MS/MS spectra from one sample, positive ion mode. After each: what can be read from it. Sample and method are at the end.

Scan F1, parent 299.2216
81.0687 21
83.0499 10 C5H7O+
93.0686 10
95.0848 81 C7H11+
97.1001 19 C7H13+
104.0685 10
109.1007 49 C8H13+
111.1133 12
123.1162 58 C9H15+
137.1330 18 C10H17+
139.1443 8
141.1300 11
151.1440 8
159.0211 20
179.1799 100 C13H23+
186.2201 24
215.0806 10
219.2193 8
239.2543 7
243.1155 54
280.3033 13
282.2583 11
What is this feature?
Tentative composition C17H31O4+. Observed at 309 s.

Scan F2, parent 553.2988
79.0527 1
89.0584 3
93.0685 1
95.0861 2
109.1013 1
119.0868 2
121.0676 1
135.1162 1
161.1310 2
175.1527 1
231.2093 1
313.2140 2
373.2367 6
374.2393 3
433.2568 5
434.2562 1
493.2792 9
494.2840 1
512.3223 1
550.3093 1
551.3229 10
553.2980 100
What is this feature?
Composition C27H46NaO10+; not identified further. This ion alone may not settle the call. Observed at 312 s.

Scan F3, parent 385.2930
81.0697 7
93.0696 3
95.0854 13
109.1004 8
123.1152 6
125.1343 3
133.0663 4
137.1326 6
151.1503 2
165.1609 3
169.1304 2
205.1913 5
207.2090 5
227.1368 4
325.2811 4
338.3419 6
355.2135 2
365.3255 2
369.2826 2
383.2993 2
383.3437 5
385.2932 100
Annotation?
Small ions: 137.1326 C10H17+, 109.1004 C8H13+, 95.0854 C7H11+, 93.0696 C7H9+, 81.0697 C6H9+. Observed at 344 s.

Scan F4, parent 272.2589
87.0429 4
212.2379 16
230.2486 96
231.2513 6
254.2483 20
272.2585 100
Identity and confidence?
Composition C16H34NO2+; not identified further. A better scan would help confirm this. Observed at 302 s.

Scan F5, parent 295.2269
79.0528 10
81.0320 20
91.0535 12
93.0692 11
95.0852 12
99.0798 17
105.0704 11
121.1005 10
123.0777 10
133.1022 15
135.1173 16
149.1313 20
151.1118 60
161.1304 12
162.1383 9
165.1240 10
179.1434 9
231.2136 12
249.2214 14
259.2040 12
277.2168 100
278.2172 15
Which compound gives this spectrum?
Composition C18H31O3+; not identified further. Observed at 304 s.

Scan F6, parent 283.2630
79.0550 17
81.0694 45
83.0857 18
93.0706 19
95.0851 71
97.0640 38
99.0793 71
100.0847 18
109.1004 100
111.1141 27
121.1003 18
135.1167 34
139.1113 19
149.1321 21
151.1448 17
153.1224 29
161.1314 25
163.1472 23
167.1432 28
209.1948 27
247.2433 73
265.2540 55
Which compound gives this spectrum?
Composition C18H35O2+; not identified further. Observed at 334 s.

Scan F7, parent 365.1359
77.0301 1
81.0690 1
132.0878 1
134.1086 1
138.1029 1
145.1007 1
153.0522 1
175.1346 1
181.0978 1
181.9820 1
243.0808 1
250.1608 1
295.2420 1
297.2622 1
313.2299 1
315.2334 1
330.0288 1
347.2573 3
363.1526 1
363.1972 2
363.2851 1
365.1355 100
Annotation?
Composition C20H22NaO5+; not identified further. This ion alone may not settle the call. Observed at 299 s.

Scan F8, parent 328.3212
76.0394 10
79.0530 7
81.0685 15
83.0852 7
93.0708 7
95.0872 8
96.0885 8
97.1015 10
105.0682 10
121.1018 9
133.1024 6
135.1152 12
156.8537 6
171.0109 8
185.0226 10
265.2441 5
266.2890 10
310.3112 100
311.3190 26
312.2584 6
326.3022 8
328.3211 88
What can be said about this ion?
Composition C20H42NO2+; not identified further. Observed at 304 s.

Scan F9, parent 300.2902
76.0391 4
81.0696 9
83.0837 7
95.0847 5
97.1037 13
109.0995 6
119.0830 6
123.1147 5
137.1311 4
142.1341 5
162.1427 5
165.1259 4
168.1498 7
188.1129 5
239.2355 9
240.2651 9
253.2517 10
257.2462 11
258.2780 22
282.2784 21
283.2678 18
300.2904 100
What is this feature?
Composition C18H38NO2+; not identified further. Observed at 352 s.

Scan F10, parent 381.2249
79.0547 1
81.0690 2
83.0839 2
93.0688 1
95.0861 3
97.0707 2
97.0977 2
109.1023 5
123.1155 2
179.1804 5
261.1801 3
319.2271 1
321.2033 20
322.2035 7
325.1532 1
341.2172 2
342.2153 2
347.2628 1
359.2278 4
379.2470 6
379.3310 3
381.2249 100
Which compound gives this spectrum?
Tentative composition C19H34NaO6+. Observed at 310 s.

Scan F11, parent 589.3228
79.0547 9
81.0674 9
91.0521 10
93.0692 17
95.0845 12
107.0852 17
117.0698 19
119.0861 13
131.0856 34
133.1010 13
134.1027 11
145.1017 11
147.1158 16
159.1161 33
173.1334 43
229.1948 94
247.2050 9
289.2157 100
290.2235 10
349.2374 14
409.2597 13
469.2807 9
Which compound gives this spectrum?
Small ions: 159.1161 C12H15+, 133.1010 C10H13+, 131.0856 C10H11+, 117.0698 C9H9+, 107.0852 C8H11+, 93.0692 C7H9+. Observed at 297 s.

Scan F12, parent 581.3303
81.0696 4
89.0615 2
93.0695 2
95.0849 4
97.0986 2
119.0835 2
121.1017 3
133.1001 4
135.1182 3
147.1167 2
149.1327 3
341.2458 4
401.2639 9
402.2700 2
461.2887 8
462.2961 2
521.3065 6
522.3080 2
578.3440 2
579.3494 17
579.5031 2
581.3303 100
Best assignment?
Tentative composition C29H50NaO10+. Observed at 345 s.

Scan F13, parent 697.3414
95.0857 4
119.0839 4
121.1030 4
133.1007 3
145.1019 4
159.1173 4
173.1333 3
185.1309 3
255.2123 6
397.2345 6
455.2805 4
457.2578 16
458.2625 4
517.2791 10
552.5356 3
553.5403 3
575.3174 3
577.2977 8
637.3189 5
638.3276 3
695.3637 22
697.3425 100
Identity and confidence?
Neutral losses: C2H4O2 to 637.3189. Small ions: 133.1007 C10H13+, 95.0857 C7H11+. Observed at 301 s.

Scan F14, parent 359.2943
81.0691 34 C6H9+
83.0851 9 C6H11+
95.0846 35 C7H11+
107.0865 12
109.1007 18 C8H13+
121.1024 20
123.1165 17 C9H15+
133.0996 9
135.1163 25 C10H15+
149.1325 26 C11H17+
151.1115 10 C10H15O+
163.1481 21 C12H19+
177.1623 18
179.1793 11 C13H23+
181.1235 13
195.1374 23 C12H19O2+
209.1527 17 C13H21O2+
249.1845 20 C16H25O2+
263.2030 14
323.2722 9 C24H35+ (2 H2O lost)
341.2871 16
359.2932 100 precursor
What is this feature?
[M+H-H2O]+ of C24H40O3; best candidate, uncertain: Lithocholic acid, CC(CCC(=O)O)C1CCC2C3CCC4CC(O)CCC4(C)C3CCC12C. Observed at 315 s.
Chance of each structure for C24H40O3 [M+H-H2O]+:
  Lithocholic acid, CC(CCC(=O)O)C1CCC2C3CCC4CC(O)CCC4(C)C3CCC12C: 0.58
  CC(CCC(=O)O)C1CCC2C3CCC4CCCC(O)C4(C)C3CCC12C: 0.04
  7alpha-Hydroxy-5beta-cholan-24-oic Acid, CC(CCC(=O)O)C1CCC2C3C(O)CC4CCCCC4(C)C3CCC12C: 0.03
  not listed: 0.35

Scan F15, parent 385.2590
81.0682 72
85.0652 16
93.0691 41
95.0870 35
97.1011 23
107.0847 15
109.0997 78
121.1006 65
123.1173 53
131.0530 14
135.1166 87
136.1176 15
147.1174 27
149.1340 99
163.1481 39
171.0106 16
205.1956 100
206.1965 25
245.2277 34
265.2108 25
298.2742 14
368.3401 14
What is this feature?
Tentative composition C21H37O6+. A better scan would help confirm this. Observed at 317 s.

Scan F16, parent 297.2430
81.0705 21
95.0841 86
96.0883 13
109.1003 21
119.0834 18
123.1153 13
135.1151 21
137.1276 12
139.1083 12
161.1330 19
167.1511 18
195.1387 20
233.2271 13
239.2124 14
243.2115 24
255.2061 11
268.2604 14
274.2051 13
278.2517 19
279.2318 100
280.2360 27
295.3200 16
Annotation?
Composition C18H33O3+; not identified further. Observed at 317 s.

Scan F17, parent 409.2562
81.0689 5 C6H9+
83.0818 2
85.0999 2
89.0564 5
93.0798 2
95.0845 10 C7H11+
107.0884 2
109.0989 2
131.0845 3 C10H11+
149.0972 3
217.2011 2
239.1489 2 C10H23O6+
271.1565 2
294.3181 4
349.2362 28 C21H33O4+ (H5NaO2 lost)
350.2367 5
361.3226 3
401.3282 3
407.2450 3
407.2955 6
407.3608 8
409.2555 100 precursor
Annotation?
Tentative composition C21H38NaO6+. Observed at 345 s.

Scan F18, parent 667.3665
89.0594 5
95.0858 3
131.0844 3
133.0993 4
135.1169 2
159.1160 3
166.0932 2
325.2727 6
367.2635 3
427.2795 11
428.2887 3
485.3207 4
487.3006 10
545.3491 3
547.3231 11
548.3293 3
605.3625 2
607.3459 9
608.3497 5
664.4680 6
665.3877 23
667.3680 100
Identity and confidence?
Neutral losses: C6H12O6 to 487.3006. Small ions: 159.1160 C12H15+, 135.1169 C10H15+, 95.0858 C7H11+, 89.0594 C4H9O2+. Observed at 346 s.

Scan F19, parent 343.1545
105.0326 66 C7H5O+
106.0387 3
163.0751 100 C10H11O2+
164.0777 9
229.1239 2
282.2799 13
283.2800 3
298.3109 5
300.2914 21
What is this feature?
[M+H]+ of C20H22O5; best candidate, uncertain: Di(propylene glycol) dibenzoate, CC(COCC(C)OC(=O)c1ccccc1)OC(=O)c1ccccc1. A better scan would help confirm this. Observed at 298 s.
Chance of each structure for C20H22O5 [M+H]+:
  Di(propylene glycol) dibenzoate, CC(COCC(C)OC(=O)c1ccccc1)OC(=O)c1ccccc1: 0.57
  2-(2-benzoyloxypropoxy)propyl benzoate, CC(COC(=O)c1ccccc1)OCC(C)OC(=O)c1ccccc1: 0.10
  3-(3-benzoyloxypropoxy)propyl benzoate, O=C(OCCCOCCCOC(=O)c1ccccc1)c1ccccc1: 0.09
  2-(1-benzoyloxypropan-2-yloxy)propyl benzoate, CC(COC(=O)c1ccccc1)OC(C)COC(=O)c1ccccc1: 0.08
  not listed: 0.16

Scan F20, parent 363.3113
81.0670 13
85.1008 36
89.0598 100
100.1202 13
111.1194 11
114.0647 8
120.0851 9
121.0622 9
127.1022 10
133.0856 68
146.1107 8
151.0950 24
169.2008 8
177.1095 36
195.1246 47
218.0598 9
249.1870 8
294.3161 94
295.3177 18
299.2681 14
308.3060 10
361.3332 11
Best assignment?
Composition C20H43O5+; not identified further. A better scan would help confirm this. Observed at 343 s.

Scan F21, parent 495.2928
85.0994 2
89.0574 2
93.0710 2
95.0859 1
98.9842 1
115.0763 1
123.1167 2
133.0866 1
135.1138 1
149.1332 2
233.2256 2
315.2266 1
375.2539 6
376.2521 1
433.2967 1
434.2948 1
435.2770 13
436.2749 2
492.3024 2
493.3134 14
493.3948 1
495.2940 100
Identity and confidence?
Tentative composition C25H44NaO8+. Observed at 346 s.

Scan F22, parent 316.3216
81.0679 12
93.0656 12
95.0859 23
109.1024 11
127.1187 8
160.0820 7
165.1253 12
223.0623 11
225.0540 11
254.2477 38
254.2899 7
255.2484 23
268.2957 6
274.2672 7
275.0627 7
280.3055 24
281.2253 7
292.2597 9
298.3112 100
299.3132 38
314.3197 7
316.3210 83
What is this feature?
Composition C19H42NO2+; not identified further. Observed at 305 s.

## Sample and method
Organism or sample type: Homo sapiens
Instrument: maXis
Study design: Fecal swab extracts from citizen-science participants were profiled by untargeted LC-MS/MS. The design compares people who reported no antibiotic use in the past year with those who used antibiotics recently.
Run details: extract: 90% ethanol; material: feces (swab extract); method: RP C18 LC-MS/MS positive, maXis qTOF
Dataset: AMG 500 antibiotics 09222016
Tags: Fecal, American Gut, antibiotic
